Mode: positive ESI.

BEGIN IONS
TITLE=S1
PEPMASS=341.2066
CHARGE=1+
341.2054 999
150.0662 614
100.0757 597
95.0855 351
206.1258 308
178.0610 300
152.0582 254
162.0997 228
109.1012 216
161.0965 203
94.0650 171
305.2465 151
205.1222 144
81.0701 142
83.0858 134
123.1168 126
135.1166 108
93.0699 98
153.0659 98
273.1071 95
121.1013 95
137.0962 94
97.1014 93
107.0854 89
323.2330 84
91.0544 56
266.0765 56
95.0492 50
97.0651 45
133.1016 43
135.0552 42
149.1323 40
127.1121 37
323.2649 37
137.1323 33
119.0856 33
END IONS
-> Small ions: 149.1323 C11H17+, 137.1323 C10H17+, 135.1166 C10H15+, 133.1016 C10H13+, 127.1121 C8H15O+, 123.1168 C9H15+, 121.1013 C9H13+, 119.0856 C9H11+, 109.1012 C8H13+, 107.0854 C8H11+, 97.1014 C7H13+, 97.0651 C6H9O+, 95.0855 C7H11+, 94.0650 C6H8N+, 93.0699 C7H9+, 91.0544 C7H7+, 83.0858 C6H11+, 81.0701 C6H9+. Formula: undetermined. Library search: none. It comes off at 745 s.

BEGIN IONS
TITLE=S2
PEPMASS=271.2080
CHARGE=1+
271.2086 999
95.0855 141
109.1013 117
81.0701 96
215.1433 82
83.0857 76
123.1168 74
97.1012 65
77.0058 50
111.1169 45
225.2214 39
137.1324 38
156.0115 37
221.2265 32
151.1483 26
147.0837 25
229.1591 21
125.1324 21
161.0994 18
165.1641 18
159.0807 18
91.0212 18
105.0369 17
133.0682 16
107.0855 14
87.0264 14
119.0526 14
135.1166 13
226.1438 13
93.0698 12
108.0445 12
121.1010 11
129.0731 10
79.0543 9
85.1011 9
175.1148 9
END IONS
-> Likely formula C16H30OS ([M+H]+, ion C16H31OS+). Confidence 0.86. It comes off at 749 s.
Peaks:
- 77.0058 = C2H5OS+
- 79.0543 = C6H7+
- 81.0701 = C6H9+
- 83.0857 = C6H11+
- 85.1011 = C6H13+
- 87.0264 = C4H7S+
- 91.0212 = C3H7OS+
- 93.0698 = C7H9+
- 95.0855 = C7H11+
- 97.1012 = C7H13+
- 105.0369 = C4H9OS+
- 107.0855 = C8H11+
- 109.1013 = C8H13+
- 111.1169 = C8H15+
- 119.0526 = C5H11OS+
- 121.1010 = C9H13+
- 123.1168 = C9H15+
- 125.1324 = C9H17+
- 129.0731 = C7H13S+
- 133.0682 = C6H13OS+
- 135.1166 = C10H15+
- 137.1324 = C10H17+
- 147.0837 = C7H15OS+
- 151.1483 = C11H19+
- 161.0994 = C8H17OS+
- 165.1641 = C12H21+
- 175.1148 = C9H19OS+ loss of C7H12
- 221.2265 = C16H29+ loss of H2OS
- 225.2214 = C15H29O+ loss of CH2S
- 271.2086 = C16H31OS+ (precursor)

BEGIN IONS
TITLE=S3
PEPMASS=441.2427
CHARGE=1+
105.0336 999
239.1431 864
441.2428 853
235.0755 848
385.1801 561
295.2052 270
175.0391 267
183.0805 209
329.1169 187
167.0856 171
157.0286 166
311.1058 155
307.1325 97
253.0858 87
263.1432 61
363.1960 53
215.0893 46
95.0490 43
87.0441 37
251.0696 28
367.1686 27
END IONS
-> Mass differences fit C4H8 to 385.1801. Formula candidates: C30H33O3+ (score 0.69, explains 98%). If C30H33O3+: assigned ions: 385.1801 C26H25O3+, 363.1960 C24H27O3+, 329.1169 C22H17O3+, 311.1058 C22H15O2+, 307.1325 C20H19O3+, 295.2052 C21H27O+, 263.1432 C19H19O+, 253.0858 C16H13O3+, 239.1431 C17H19O+, 235.0755 C16H11O2+, 183.0805 C13H11O+, 175.0391 C10H7O3+, 167.0856 C13H11+, 105.0336 C7H5O+, 95.0490 C6H7O+. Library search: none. It comes off at 754 s.
